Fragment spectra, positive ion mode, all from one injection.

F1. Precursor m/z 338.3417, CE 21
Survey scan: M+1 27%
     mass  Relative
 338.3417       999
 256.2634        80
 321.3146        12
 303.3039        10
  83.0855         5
Mass differences fit NH3 to 321.3146, H2O + NH3 to 303.3039. Main product ions: 321.3146 C22H41O+, 303.3039 C22H39+, 256.2634 C16H34NO+, 83.0855 C6H11+. C22H44NO+; most likely C22H43NO as [M+H]+. No structure assigned. RT = 1258 s.
Candidates for C22H43NO [M+H]+, with the chance of each: N-cyclohexylhexadecanamide, CCCCCCCCCCCCCCCC(=O)NC1CCCCC1: 11% | something else: 89%

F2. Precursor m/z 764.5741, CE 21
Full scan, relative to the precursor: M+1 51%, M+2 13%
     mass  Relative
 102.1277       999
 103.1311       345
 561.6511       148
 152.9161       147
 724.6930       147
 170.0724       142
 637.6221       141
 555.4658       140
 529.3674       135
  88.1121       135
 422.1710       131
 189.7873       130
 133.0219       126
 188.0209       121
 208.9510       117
Unassigned. RT = 1258 s

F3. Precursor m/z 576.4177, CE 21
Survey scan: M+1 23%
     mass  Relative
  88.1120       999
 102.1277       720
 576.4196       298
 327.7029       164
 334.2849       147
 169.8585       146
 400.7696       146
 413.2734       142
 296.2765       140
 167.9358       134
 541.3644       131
No annotation. RT = 1255 s

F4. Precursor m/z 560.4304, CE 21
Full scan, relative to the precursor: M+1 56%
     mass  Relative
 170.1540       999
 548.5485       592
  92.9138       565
Ion formula probably C34H58NO5+. This scan alone may not settle the call. RT = 1258 s

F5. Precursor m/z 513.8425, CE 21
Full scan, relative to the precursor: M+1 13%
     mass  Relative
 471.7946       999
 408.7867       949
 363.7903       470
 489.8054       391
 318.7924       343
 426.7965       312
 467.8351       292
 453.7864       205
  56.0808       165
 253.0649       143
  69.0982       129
Likely inorganic or metal-containing ion. RT = 1253 s

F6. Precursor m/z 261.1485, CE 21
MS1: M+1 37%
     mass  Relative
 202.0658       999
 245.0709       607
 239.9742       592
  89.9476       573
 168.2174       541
Ion formula C16H21O3+; adduct and structure open. This ion alone may not settle the call. Some main peaks are unassigned, so the spectrum may be mixed. RT = 1254 s

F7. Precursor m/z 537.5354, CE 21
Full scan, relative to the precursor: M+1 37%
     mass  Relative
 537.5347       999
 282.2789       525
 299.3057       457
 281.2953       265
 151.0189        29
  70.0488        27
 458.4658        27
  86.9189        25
Peaks explained: 299.3057 C18H39N2O+, 282.2789 C18H36NO+, 281.2953 C18H37N2+. [M+H]+ of C34H68N2O2; probably N-[2-(hexadecanoylamino)ethyl]hexadecanamide, CCCCCCCCCCCCCCCC(=O)NCCNC(=O)CCCCCCCCCCCCCCC or a near isomer. RT = 1254 s.
Candidates for C34H68N2O2 [M+H]+, with the chance of each: N-[2-(hexadecanoylamino)ethyl]hexadecanamide, CCCCCCCCCCCCCCCC(=O)NCCNC(=O)CCCCCCCCCCCCCCC: 72% | 2-hexyl-N-[2-(2-hexyldecanoylamino)ethyl]decanamide, CCCCCCCCC(CCCCCC)C(=O)NCCNC(=O)C(CCCCCC)CCCCCCCC: 4% | something else: 24%

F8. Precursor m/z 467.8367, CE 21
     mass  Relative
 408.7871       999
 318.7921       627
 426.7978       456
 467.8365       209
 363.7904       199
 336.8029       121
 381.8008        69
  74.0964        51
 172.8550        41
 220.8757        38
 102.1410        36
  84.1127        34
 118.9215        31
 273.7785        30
Likely inorganic or metal-containing ion. RT = 1256 s

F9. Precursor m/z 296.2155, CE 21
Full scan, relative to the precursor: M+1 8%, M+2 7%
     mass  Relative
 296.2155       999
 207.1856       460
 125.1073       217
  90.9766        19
Candidate ion formulas, none certain: C16H30N3S+, score 0.83. The first would be C16H29N3S as [M+H]+. Assuming C16H30N3S+: fragment formulas: 207.1856 C13H23N2+, 125.1073 C7H13N2+. RT = 1257 s

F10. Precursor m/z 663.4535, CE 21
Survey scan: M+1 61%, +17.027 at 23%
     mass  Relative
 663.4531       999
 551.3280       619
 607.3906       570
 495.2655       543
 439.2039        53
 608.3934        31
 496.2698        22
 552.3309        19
Mass differences fit C4H8 to 607.3906. Main product ions: 607.3906 C38H56O4P+, 551.3280 C34H48O4P+. [M+H]+ of C42H63O4P, probably Tris(2,4-di-tert-butylphenyl)phosphate, CC(C)(C)c1ccc(OP(=O)(Oc2ccc(C(C)(C)C)cc2C(C)(C)C)Oc2ccc(C(C)(C)C)cc2C(C)(C)C)c(C(C)(C)C)c1. Likely class: Organic phosphoric acids and derivatives. RT = 1253 s.
Candidates for C42H63O4P [M+H]+, with the chance of each: Tris(2,4-di-tert-butylphenyl)phosphate, CC(C)(C)c1ccc(OP(=O)(Oc2ccc(C(C)(C)C)cc2C(C)(C)C)Oc2ccc(C(C)(C)C)cc2C(C)(C)C)c(C(C)(C)C)c1: 81% | something else: 19%

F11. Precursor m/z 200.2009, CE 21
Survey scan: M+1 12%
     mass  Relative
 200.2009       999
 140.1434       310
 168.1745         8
C12H26NO+; most likely C12H25NO as [M+H]+. No structure assigned. RT = 1256 s

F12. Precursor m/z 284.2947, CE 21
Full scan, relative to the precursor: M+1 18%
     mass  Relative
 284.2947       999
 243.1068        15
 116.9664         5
Ion formula probably C18H38NO+. Possibly formed in the source. RT = 1253 s

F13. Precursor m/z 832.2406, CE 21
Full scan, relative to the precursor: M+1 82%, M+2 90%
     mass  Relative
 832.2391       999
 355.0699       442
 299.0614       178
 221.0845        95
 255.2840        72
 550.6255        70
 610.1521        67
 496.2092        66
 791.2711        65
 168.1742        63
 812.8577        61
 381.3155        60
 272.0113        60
Likely siloxane background ion. This scan alone may not settle the call. RT = 1257 s

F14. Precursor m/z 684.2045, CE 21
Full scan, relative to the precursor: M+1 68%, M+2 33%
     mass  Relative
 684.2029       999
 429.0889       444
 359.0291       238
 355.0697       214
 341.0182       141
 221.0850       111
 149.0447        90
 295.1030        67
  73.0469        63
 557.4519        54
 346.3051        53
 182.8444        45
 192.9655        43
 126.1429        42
Likely siloxane background ion. RT = 1255 s

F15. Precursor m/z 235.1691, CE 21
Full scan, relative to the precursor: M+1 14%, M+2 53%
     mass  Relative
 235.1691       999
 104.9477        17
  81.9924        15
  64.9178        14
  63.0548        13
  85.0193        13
Ion formula probably C15H23O2+. RT = 1257 s

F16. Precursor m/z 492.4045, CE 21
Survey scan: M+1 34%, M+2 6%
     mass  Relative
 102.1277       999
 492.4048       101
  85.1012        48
Ion formula probably C30H54NO4+. This scan alone may not settle the call. RT = 1257 s

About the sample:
Species: Homo sapiens; human cytomegalovirus
Instrument: Thermo Orbitrap Exploris 240
Time: 72 hours post infection
Material: cultured primary fibroblast cells
Treatment: HCMV infection with vehicle (water)
Method: positive mode, reversed phase C18
Strain: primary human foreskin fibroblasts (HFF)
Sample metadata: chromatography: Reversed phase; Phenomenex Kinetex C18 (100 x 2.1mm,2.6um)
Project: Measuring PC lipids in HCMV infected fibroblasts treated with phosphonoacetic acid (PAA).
